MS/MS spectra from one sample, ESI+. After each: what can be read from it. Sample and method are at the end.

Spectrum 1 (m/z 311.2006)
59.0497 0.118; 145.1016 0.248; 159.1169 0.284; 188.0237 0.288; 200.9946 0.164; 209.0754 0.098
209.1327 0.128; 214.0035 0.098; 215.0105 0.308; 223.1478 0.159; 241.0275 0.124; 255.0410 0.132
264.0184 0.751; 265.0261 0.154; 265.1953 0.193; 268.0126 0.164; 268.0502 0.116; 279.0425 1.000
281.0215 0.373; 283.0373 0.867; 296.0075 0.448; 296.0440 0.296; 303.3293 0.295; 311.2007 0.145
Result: Losses from the precursor: CH2O2 to 265.1953. Low-mass fragments fit 159.1169 C12H15+, 145.1016 C11H13+. Retention 7.7 min.

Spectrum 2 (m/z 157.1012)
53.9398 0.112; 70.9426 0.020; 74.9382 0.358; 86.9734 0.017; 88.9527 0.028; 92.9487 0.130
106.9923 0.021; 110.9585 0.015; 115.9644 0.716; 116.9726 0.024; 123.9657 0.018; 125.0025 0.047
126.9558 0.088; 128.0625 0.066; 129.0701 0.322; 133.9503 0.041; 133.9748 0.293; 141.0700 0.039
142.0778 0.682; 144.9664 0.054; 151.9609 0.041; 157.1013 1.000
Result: Tentative composition C12H13+. Retention 7.9 min.

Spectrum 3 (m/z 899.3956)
91.0545 0.083 [C7H7+]; 93.0703 0.043 [C7H9+]; 95.0497 0.056 [C6H7O+]; 105.0339 1.000 [C7H5O+]; 105.0702 0.040; 118.0654 0.082 [C8H8N+]
119.0856 0.031; 121.0649 0.049 [C8H9O+]; 121.1016 0.027; 122.0603 0.380 [C7H8NO+]; 133.0650 0.064 [C9H9O+]; 133.1008 0.052 [C10H13+]
149.0596 0.035; 149.0962 0.032; 159.0804 0.034; 161.0965 0.040; 193.1015 0.027; 195.1167 0.035
209.1323 0.032; 221.1332 0.037; 223.1118 0.039; 225.1275 0.029; 235.1484 0.034; 237.1276 0.044 [C17H17O+]
239.1432 0.037; 240.1018 0.211 [C15H14NO2+]; 253.1585 0.032; 263.1429 0.057 [C19H19O+]; 267.1380 0.031; 281.1541 0.047 [C19H21O2+]
286.1079 0.101 [C16H16NO4+]; 291.1381 0.033; 303.3181 0.027; 309.1466 0.062; 327.1599 0.058 [C20H23O4+]; 509.2169 0.031
Result: Tentatively CCCC(=O)OC12COC1CC(O)C1(C)C(=O)C(OC(C)=O)C3=C(C)C(OC(=O)C(O)C(NC(=O)c4ccccc4)c4ccccc4)CC(O)(C(OC(=O)c4ccccc4)C21)C3(C)C or a related isomer (C49H55NO14, [M+NH4]+). Retention 9.4 min.

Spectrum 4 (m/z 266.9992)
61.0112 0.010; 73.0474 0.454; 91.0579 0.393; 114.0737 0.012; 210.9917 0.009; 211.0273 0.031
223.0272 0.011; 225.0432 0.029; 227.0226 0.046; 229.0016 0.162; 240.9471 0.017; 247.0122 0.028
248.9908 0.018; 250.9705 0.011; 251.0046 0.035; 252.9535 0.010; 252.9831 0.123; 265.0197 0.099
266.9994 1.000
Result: Likely metal adduct ion. Retention 15.9 min.

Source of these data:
MS platform: Q Exactive HF
Preparation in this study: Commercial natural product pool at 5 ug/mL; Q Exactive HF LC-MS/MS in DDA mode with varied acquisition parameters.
Sample metadata: method: DDA, monoisotopic selection on; dose: 5 ug/mL; material: commercial natural products pool
Dataset: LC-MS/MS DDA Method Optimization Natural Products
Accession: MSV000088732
